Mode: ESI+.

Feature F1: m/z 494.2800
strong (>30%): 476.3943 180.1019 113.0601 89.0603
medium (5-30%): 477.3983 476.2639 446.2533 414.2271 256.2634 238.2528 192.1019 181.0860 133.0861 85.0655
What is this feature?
Fragments with one fitting formula: 89.0603 C4H9O2+, 85.0655 C5H9O+. Formula: undetermined. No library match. Observed at 12.7 min.

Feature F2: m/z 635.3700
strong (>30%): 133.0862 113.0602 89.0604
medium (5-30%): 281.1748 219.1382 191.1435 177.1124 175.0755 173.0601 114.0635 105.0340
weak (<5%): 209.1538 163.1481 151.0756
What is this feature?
Fragments with one fitting formula: 113.0602 C6H9O2+, 89.0604 C4H9O2+. Formula: undetermined. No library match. Observed at 12.8 min.

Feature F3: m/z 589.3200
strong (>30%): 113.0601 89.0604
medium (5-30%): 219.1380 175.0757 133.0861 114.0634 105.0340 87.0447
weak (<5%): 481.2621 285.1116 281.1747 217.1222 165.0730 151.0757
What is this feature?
Fragments with one fitting formula: 89.0604 C4H9O2+, 87.0447 C4H7O2+. Formula: undetermined. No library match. Observed at 12.8 min.

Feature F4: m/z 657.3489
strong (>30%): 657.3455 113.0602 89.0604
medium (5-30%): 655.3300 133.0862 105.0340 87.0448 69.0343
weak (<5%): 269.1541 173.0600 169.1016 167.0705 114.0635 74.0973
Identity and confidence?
Fragments with one fitting formula: 113.0602 C6H9O2+, 89.0604 C4H9O2+, 87.0448 C4H7O2+, 74.0973 C4H12N+, 69.0343 C4H5O+. Formula: undetermined. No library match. Observed at 12.9 min.

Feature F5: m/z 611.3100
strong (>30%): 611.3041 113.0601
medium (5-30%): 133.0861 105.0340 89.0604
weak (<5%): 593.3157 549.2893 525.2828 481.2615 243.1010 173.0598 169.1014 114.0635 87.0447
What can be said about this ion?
Fragments with one fitting formula: 89.0604 C4H9O2+, 87.0447 C4H7O2+. Formula: undetermined. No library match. Observed at 12.9 min.

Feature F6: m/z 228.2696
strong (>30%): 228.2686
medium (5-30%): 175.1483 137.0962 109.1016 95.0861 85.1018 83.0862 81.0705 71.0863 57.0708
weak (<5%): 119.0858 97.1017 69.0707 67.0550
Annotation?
Ion C15H34N+, likely [M+NH4]+ of C15H30; structure open. Observed at 12.9 min.

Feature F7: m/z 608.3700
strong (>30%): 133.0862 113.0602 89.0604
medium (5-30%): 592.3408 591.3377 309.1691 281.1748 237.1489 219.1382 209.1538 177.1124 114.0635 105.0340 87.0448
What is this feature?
Fragments with one fitting formula: 113.0602 C6H9O2+, 89.0604 C4H9O2+, 87.0448 C4H7O2+. Formula: undetermined. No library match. Observed at 12.9 min.

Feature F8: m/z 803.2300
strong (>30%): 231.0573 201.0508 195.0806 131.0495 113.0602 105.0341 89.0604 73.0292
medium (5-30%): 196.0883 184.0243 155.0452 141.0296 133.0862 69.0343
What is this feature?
Fragments with one fitting formula: 155.0452 C6H7N2O3+, 141.0296 C5H5N2O3+, 113.0602 C6H9O2+, 89.0604 C4H9O2+, 73.0292 C3H5O2+, 69.0343 C4H5O+. Formula: undetermined. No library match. Observed at 12.9 min.

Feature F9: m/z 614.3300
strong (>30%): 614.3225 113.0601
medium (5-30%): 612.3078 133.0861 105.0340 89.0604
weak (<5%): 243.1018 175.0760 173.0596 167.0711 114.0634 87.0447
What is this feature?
Fragments with one fitting formula: 113.0601 C6H9O2+, 89.0604 C4H9O2+, 87.0447 C4H7O2+. Formula: undetermined. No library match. Observed at 13.0 min.

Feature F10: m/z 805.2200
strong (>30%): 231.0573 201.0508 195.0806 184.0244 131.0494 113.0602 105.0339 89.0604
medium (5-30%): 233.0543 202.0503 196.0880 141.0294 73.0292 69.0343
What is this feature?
Fragments with one fitting formula: 141.0294 C5H5N2O3+, 113.0602 C6H9O2+, 89.0604 C4H9O2+, 73.0292 C3H5O2+, 69.0343 C4H5O+. Formula: undetermined. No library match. Observed at 13.0 min.

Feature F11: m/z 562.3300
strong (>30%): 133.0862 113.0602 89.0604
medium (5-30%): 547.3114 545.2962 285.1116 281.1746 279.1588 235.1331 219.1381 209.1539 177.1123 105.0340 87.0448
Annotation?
Fragments with one fitting formula: 113.0602 C6H9O2+, 89.0604 C4H9O2+, 87.0448 C4H7O2+. Candidate ion formulas, none certain: C26H54NNaO6PS+ 0.30. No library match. Observed at 13.0 min.

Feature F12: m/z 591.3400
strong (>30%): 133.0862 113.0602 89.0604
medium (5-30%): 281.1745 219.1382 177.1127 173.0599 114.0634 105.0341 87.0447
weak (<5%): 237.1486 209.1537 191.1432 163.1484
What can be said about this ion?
Fragments with one fitting formula: 113.0602 C6H9O2+, 89.0604 C4H9O2+, 87.0447 C4H7O2+. Formula: undetermined. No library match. Observed at 13.0 min.

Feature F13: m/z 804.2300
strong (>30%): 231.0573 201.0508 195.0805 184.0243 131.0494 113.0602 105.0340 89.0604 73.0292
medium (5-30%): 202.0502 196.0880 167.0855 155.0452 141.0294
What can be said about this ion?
Fragments with one fitting formula: 155.0452 C6H7N2O3+, 141.0294 C5H5N2O3+, 113.0602 C6H9O2+, 89.0604 C4H9O2+, 73.0292 C3H5O2+. Formula: undetermined. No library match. Observed at 13.0 min.

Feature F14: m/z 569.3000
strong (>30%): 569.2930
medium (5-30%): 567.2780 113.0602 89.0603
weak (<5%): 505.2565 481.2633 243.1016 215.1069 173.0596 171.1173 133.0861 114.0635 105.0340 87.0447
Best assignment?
Fragments with one fitting formula: 113.0602 C6H9O2+, 89.0603 C4H9O2+. Formula: undetermined. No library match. Observed at 13.1 min.

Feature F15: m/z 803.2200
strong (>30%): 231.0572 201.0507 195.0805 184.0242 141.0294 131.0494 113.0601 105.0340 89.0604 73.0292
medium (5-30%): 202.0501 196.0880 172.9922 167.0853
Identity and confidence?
Fragments with one fitting formula: 141.0294 C5H5N2O3+, 113.0601 C6H9O2+, 89.0604 C4H9O2+, 73.0292 C3H5O2+. Formula: undetermined. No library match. Observed at 13.1 min.

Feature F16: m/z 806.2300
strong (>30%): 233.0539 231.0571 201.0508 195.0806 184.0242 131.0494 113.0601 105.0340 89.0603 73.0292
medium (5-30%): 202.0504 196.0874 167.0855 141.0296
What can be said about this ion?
Fragments with one fitting formula: 141.0296 C5H5N2O3+, 89.0603 C4H9O2+, 73.0292 C3H5O2+. Formula: undetermined. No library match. Observed at 13.1 min.

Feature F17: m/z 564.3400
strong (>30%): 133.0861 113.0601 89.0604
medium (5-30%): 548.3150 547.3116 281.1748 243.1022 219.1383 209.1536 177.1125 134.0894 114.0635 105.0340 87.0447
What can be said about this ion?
Candidate ion formulas, none certain: C27H50NO11+ 0.54. The first would be C27H46O11 as [M+NH4]+. If C27H50NO11+: fragment formulas: 547.3116 C27H47O11+, 281.1748 C16H25O4+, 243.1022 C15H15O3+, 219.1383 C14H19O2+, 209.1536 C13H21O2+, 177.1125 C8H17O4+, 113.0601 C6H9O2+, 105.0340 C7H5O+, 89.0604 C4H9O2+, 87.0447 C4H7O2+. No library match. Observed at 13.1 min.

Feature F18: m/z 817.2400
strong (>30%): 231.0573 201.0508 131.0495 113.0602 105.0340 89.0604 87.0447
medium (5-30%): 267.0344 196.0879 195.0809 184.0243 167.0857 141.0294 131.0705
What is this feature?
Fragments with one fitting formula: 141.0294 C5H5N2O3+, 113.0602 C6H9O2+, 89.0604 C4H9O2+, 87.0447 C4H7O2+. Formula: undetermined. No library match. Observed at 13.1 min.

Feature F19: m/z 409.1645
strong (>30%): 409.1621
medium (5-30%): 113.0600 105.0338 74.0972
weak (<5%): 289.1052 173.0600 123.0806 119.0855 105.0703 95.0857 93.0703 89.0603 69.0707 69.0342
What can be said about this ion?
Best ion formula, uncertain: C22H26NaO6+. This ion alone may not settle the call. Observed at 13.1 min.

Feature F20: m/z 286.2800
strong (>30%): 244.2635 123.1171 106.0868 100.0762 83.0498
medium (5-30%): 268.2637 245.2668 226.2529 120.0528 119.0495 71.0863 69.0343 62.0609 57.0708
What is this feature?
Fragments with one fitting formula: 83.0498 C5H7O+, 71.0863 C5H11+, 69.0343 C4H5O+, 62.0609 C2H8NO+, 57.0708 C4H9+. Formula: undetermined. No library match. Observed at 13.2 min.

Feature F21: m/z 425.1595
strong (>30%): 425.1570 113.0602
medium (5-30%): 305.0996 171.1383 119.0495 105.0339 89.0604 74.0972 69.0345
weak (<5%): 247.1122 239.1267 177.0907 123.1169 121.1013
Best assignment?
Fragments with one fitting formula: 123.1169 C9H15+, 121.1013 C9H13+, 113.0602 C6H9O2+, 89.0604 C4H9O2+, 74.0972 C4H12N+, 69.0345 C4H5O+. Formula: undetermined. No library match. Observed at 13.2 min.

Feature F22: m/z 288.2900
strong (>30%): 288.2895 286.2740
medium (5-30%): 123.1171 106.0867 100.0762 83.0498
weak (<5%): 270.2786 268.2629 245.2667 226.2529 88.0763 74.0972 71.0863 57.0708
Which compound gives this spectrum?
The ion is C17H38NO2+. Confidence 1.00. Observed at 13.2 min.
Assigned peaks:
288.2895: precursor
226.2529: C15H32N+ (C2H6O2 lost)
123.1171: C9H15+ (C8H23NO2 lost)
83.0498: C5H7O+
71.0863: C5H11+
57.0708: C4H9+

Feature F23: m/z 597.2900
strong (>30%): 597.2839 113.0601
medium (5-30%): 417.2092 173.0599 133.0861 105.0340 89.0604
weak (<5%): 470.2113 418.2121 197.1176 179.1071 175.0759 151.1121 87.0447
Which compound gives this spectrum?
Fragments with one fitting formula: 89.0604 C4H9O2+, 87.0447 C4H7O2+. Candidate ion formulas, none certain: C28H46NaO12+ 0.09. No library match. Observed at 13.2 min.

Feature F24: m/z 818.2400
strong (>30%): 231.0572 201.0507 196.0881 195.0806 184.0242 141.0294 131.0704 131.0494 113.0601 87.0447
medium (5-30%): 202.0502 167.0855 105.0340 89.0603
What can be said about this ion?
Fragments with one fitting formula: 141.0294 C5H5N2O3+, 89.0603 C4H9O2+, 87.0447 C4H7O2+. Formula: undetermined. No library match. Observed at 13.3 min.

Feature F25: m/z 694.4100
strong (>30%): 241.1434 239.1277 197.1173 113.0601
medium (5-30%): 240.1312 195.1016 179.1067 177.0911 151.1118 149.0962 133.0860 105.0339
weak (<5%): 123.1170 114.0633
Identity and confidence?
Candidate ion formulas, none certain: C44H56NO6+ 0.23. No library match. Observed at 13.3 min.

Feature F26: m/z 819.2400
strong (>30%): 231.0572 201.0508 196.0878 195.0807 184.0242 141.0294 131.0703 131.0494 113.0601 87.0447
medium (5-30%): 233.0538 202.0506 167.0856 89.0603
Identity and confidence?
Fragments with one fitting formula: 141.0294 C5H5N2O3+, 89.0603 C4H9O2+, 87.0447 C4H7O2+. Formula: undetermined. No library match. Observed at 13.3 min.

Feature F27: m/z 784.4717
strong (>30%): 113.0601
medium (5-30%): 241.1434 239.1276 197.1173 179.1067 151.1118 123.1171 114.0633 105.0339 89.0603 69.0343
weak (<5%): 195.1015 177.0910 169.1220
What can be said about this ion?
Fragments with one fitting formula: 123.1171 C9H15+, 89.0603 C4H9O2+, 69.0343 C4H5O+. Formula: undetermined. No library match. Observed at 13.3 min.

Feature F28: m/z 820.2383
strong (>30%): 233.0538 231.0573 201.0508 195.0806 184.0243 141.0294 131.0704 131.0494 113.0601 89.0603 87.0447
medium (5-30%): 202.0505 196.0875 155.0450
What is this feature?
Fragments with one fitting formula: 155.0450 C6H7N2O3+, 141.0294 C5H5N2O3+, 89.0603 C4H9O2+, 87.0447 C4H7O2+. Formula: undetermined. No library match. Observed at 13.3 min.

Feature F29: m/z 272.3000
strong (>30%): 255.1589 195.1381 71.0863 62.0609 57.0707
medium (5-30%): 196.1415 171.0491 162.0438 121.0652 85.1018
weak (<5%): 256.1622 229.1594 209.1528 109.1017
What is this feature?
Fragments with one fitting formula: 71.0863 C5H11+, 62.0609 C2H8NO+, 57.0707 C4H9+. Formula: undetermined. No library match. Observed at 13.3 min.

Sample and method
Sample origin: Theonella swinhoei
Mass spectrometer: Q Exactive
Study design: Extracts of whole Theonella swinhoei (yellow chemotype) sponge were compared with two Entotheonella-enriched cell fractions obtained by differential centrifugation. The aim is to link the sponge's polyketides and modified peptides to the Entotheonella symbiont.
Sample: strain: yellow chemotype
Study: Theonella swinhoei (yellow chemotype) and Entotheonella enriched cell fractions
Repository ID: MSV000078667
